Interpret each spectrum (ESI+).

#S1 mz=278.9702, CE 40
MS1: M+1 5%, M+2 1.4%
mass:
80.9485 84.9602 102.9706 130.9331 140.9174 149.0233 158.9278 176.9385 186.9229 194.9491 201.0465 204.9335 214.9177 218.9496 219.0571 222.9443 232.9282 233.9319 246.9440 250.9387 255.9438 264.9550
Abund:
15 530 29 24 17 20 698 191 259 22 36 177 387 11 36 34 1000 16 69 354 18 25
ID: Likely inorganic or metal-containing ion. tR 690 s.

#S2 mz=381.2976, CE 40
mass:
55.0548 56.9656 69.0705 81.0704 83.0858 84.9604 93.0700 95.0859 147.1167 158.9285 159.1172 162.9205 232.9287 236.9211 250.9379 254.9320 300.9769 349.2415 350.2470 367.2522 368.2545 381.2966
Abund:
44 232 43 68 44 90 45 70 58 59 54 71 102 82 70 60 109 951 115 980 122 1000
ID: Tentative composition C21H42NaO4+. The call may need more than this one scan. Some main peaks are unassigned, so the spectrum may be mixed. The spectrum may be mixed. tR 690 s.

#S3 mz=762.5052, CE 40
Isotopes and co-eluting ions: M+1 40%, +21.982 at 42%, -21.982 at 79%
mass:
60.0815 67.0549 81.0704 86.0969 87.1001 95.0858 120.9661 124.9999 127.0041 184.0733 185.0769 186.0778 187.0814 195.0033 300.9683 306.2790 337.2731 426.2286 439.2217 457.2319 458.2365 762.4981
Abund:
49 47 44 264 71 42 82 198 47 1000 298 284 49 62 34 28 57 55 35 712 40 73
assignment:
[C3H10N+] [C5H7+] [C6H9+] [C5H12N+] - [C7H11+] - - - - - - - [C3H9NaO6P+] - - - - - [C21H39NaO7P+] - [C41H74NNaO8P+ (precursor)]
ID: Tentative composition C41H74NNaO8P+. tR 690 s.

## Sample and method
Species: Triticum aestivum
Instrument: Thermo Q Exactive HF-X Orbitrap
Extract: 80% methanol
Material: grain
Method: positive polarity, C18
Strain: Zhengmai 7698
Run details: sample source: wheat grains; cultivar: ZM7698
Project: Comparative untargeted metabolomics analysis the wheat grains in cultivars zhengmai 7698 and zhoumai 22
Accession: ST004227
